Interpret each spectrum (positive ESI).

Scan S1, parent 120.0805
120.0803, int 1.00 C8H10N+ (precursor) | 103.0547, int 0.12 C8H7+ (NH3 lost) | 117.0443, int 0.09 | 93.0702, int 0.05 C7H9+ (HCN lost)
Annotation: Ion formula probably C8H10N+. RT 42 s.

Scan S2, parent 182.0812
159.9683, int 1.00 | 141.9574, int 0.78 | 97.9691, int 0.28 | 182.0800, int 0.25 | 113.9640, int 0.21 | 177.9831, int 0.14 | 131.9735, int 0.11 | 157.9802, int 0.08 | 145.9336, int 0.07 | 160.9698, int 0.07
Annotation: Ion formula probably C9H12NO3+. Much of the strong signal is not assigned to this ion. RT 48 s.

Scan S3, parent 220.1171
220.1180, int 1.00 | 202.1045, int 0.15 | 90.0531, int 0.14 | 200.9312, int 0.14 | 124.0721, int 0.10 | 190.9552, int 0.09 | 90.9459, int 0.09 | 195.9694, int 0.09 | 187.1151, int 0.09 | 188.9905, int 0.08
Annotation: The ion is C9H18NO5+. This scan alone may not settle the call. RT 59 s.

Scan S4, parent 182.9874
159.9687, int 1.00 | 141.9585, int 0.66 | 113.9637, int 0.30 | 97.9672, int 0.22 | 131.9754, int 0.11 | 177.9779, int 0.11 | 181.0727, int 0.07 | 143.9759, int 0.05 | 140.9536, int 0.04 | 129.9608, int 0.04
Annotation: Reads as inorganic or metal-containing ion. RT 76 s.

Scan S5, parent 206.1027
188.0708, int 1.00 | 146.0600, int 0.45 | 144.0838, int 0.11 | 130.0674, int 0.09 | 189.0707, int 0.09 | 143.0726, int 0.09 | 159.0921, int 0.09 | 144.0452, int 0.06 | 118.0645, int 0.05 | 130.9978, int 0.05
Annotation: Ion formula probably C8H16NO5+. This ion alone may not settle the call. Much of the strong signal is not assigned to this ion. RT 99 s.

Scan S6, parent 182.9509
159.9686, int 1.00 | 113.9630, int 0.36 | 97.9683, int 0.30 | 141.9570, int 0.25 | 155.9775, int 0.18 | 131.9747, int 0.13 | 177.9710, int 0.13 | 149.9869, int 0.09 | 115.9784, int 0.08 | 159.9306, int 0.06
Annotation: Reads as inorganic or metal-containing ion. RT 100 s.

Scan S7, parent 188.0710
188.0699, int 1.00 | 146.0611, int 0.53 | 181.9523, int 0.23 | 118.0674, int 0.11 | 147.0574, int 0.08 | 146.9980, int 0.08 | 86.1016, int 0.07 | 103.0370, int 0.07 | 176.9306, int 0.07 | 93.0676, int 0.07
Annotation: The ion is C11H10NO2+. RT 102 s.

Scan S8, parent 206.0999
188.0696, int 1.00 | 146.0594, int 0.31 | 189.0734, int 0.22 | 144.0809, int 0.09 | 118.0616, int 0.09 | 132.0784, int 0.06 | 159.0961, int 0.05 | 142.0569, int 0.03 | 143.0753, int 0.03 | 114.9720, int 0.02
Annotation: [M+H]+ of C11H12N2O2; best candidate, uncertain: Tryptophan, NC(Cc1c[nH]c2ccccc12)C(=O)O. What was isolated is the M+1 isotope of that ion. RT 104 s.

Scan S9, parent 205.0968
188.0709, int 1.00 C11H10NO2+ (NH3 lost) | 146.0595, int 0.39 C9H8NO+ (C2H5NO lost) | 118.0658, int 0.29 C8H8N+ (*c1c[nH]c2ccccc12) | 144.0798, int 0.20 C10H10N+ (CH3NO2 lost) | 189.0724, int 0.14 | 205.0961, int 0.14 C11H13N2O2+ (precursor) | 170.0614, int 0.14 | 132.0817, int 0.14 | 133.0792, int 0.10 | 159.0954, int 0.09
Annotation: [M+H]+ of C11H12N2O2, probably Tryptophan, NC(Cc1c[nH]c2ccccc12)C(=O)O. This scan alone may not settle the call. RT 106 s.
Possible structures for C11H12N2O2 [M+H]+ (probability): Tryptophan, NC(Cc1c[nH]c2ccccc12)C(=O)O, p=87%; none of these, p=13%

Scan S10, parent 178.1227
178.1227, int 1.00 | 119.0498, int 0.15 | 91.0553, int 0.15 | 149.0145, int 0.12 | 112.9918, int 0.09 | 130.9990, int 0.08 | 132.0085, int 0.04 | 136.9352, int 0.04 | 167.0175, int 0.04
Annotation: The ion is C11H16NO+. RT 107 s.

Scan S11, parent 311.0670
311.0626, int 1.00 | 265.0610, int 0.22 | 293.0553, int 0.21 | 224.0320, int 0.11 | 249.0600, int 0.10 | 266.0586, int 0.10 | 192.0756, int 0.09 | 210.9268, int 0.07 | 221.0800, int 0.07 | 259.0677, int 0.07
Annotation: Neutral losses: H2O to 293.0553, CH2O2 to 265.0610. RT 116 s.

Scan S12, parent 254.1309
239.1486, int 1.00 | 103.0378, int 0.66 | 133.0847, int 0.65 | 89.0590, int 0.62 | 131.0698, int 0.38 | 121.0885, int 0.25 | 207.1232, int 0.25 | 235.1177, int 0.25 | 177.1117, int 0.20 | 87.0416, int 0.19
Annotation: Unassigned. RT 116 s.

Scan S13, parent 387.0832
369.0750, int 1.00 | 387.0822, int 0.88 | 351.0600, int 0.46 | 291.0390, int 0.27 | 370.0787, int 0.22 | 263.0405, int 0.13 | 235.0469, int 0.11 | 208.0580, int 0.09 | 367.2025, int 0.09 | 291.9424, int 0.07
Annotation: Ion formula probably C18H15N2O8+. This scan alone may not settle the call. RT 117 s.

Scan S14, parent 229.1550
116.0707, int 1.00 C5H10NO2+ | 229.1543, int 0.89 C11H21N2O3+ (precursor) | 86.0937, int 0.49 | 181.9510, int 0.24 | 186.9588, int 0.17 | 210.9836, int 0.10 | 84.9566, int 0.09 | 205.0010, int 0.09 | 118.9145, int 0.08 | 145.9222, int 0.08
Annotation: C11H21N2O3+; most likely C11H20N2O3 as [M+H]+. No structure assigned. This scan alone may not settle the call. RT 120 s.
Possible structures for C11H20N2O3 [M+H]+ (probability): Leucylproline, CC(C)CC(N)C(=O)N1CCCC1C(=O)O, p=32%; H-Ile-Pro-OH, CCC(C)C(N)C(=O)N1CCCC1C(=O)O, p=13%; none of these, p=55%

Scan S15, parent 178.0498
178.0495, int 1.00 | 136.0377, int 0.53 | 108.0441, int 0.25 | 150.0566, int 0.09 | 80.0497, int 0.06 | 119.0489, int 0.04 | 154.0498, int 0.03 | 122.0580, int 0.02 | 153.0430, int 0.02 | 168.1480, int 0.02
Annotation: The ion is C9H8NO3+. This scan alone may not settle the call. RT 127 s.

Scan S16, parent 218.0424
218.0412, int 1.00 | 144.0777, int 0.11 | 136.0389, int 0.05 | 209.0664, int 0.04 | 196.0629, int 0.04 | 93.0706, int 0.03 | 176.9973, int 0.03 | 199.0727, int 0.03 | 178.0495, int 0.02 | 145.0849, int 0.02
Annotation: The ion is C9H9NNaO4+. This ion alone may not settle the call. RT 128 s.

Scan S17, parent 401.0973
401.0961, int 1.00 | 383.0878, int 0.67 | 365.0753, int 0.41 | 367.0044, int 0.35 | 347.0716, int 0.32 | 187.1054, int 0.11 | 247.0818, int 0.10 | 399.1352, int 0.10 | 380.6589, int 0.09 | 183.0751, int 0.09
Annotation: Ion formula probably C19H17N2O8+. This scan alone may not settle the call. RT 130 s.

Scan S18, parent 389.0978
309.0500, int 1.00 C16H9N2O5+ (C2H8O3 lost) | 389.0977, int 0.85 C18H17N2O8+ (precursor) | 291.0386, int 0.62 | 263.0444, int 0.58 | 310.0553, int 0.29 | 235.0513, int 0.27 | 207.0552, int 0.19 C13H7N2O+ | 371.0822, int 0.15 | 236.0534, int 0.11 | 292.0514, int 0.09
Annotation: C18H17N2O8+; most likely C18H16N2O8 as [M+H]+. No structure assigned. RT 131 s.

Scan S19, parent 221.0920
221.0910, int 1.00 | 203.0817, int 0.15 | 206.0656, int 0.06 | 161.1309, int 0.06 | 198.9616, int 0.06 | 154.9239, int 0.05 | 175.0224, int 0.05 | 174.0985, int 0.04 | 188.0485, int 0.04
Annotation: C11H13N2O3+; most likely C11H12N2O3 as [M+H]+. No structure assigned. RT 132 s.

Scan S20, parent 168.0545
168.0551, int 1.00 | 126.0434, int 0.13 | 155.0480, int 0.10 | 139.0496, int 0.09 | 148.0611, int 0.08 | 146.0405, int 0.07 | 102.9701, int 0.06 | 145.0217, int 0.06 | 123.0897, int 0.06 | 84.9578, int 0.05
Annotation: Neutral losses: C2H2O to 126.0434. RT 134 s.

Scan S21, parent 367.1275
321.1211, int 1.00 C19H17N2O3+ (CH2O2 lost) | 207.0556, int 0.24 C13H7N2O+ | 322.1342, int 0.20 | 233.0686, int 0.16 C12H11NO4+• | 251.0921, int 0.13 C13H15O5+ | 277.0992, int 0.13 | 117.0890, int 0.07 | 163.0285, int 0.07 | 265.8842, int 0.07 | 223.1118, int 0.07 C16H15O+
Annotation: Ion formula probably C20H19N2O5+. This scan alone may not settle the call. RT 134 s.

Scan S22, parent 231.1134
158.0965, int 1.00 C11H12N+ (C2H3NO2 lost) | 168.0786, int 0.42 | 231.1154, int 0.40 | 214.0883, int 0.31 | 143.0737, int 0.27 | 130.0652, int 0.26 C9H8N+ indolylmethyl (quinolinium) | 159.1067, int 0.21 | 188.0683, int 0.16 | 154.0648, int 0.13 C11H8N+ (C2H7NO2 lost) | 169.0831, int 0.09
Annotation: [M+H]+ of C13H14N2O2, probably Tetrahydroharman-3-carboxylic acid, CC1NC(C(=O)O)Cc2c1[nH]c1ccccc21. RT 137 s.
Possible structures for C13H14N2O2 [M+H]+ (probability): Tetrahydroharman-3-carboxylic acid, CC1NC(C(=O)O)Cc2c1[nH]c1ccccc21, p=82%; none of these, p=18%

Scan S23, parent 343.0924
343.0922, int 1.00 C17H15N2O6+ (precursor) | 325.0818, int 0.73 C17H13N2O5+ (H2O lost) | 307.0708, int 0.54 C17H11N2O4+ (2 H2O lost) | 326.0866, int 0.15 | 279.0772, int 0.14 C16H11N2O3+ (CH2O2 + H2O lost) | 263.0832, int 0.13 | 308.0742, int 0.11 | 192.0693, int 0.03 | 280.0774, int 0.03 | 297.0897, int 0.03
Annotation: C17H15N2O6+; most likely C17H14N2O6 as [M+H]+. No structure assigned. RT 139 s.

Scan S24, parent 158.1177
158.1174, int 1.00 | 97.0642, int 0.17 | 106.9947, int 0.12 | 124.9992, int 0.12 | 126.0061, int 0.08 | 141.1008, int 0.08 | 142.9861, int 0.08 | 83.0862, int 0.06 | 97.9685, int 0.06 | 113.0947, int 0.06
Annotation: C8H16NO2+; most likely C8H15NO2 as [M+H]+. No structure assigned. RT 139 s.

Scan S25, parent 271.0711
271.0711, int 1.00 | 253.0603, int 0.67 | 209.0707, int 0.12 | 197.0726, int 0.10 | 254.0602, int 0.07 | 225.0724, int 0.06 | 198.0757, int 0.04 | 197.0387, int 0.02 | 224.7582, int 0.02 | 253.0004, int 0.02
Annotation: Tentative formulas, best first: C14H11N2O4+ 0.91. If right, neutral C14H10N2O4, [M+H]+. If C14H11N2O4+: fragment formulas: 253.0603 C14H9N2O3+, 209.0707 C13H9N2O+. Neutral losses: H2O to 253.0603. RT 141 s.

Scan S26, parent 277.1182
259.1075, int 1.00 C14H15N2O3+ (H2O lost) | 277.1194, int 0.60 C14H17N2O4+ (precursor) | 260.1127, int 0.24 | 231.1174, int 0.15 | 258.1000, int 0.15 C14H14N2O3+• | 275.1397, int 0.11 | 235.0838, int 0.10 C12H13NO4+• | 109.0468, int 0.09 | 226.9122, int 0.09 | 139.0247, int 0.09
Annotation: C14H17N2O4+; most likely C14H16N2O4 as [M+H]+. No structure assigned. RT 142 s.

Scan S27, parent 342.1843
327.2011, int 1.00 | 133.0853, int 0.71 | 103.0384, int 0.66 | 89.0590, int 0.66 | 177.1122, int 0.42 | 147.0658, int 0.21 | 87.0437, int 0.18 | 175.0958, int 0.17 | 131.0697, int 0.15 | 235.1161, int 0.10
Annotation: Probably not a sample metabolite as such: magnesium adduct ion, MgC18H28N3S+. RT 145 s.

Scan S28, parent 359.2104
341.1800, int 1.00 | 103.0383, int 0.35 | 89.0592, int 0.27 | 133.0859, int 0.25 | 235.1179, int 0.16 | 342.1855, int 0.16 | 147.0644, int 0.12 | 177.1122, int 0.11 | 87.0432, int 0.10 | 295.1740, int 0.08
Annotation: Probably not a sample metabolite as such: magnesium adduct ion, MgC17H35O4S+. RT 145 s.

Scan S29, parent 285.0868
267.0765, int 1.00 C15H11N2O3+ (H2O lost) | 285.0865, int 0.80 C15H13N2O4+ (precursor) | 268.0811, int 0.28 | 239.0833, int 0.19 | 223.0865, int 0.08 C14H11N2O+ (CH2O3 lost) | 269.0776, int 0.06 | 211.0844, int 0.05 | 240.0815, int 0.05 | 224.0872, int 0.03 | 170.0634, int 0.02
Annotation: C15H13N2O4+; most likely C15H12N2O4 as [M+H]+. No structure assigned. This scan alone may not settle the call. RT 146 s.

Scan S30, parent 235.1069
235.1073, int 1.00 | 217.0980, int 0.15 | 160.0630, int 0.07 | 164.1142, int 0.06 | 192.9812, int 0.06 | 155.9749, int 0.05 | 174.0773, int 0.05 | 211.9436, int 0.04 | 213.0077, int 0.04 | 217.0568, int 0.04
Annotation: Ion formula probably C12H15N2O3+. This scan alone may not settle the call. RT 148 s.

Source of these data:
Sample origin: Homo sapiens
MS platform: maXis
Study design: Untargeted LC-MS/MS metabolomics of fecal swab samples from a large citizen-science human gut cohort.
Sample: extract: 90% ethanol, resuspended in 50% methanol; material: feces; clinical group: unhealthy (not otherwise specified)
Data set: AmericanGut3K dataset
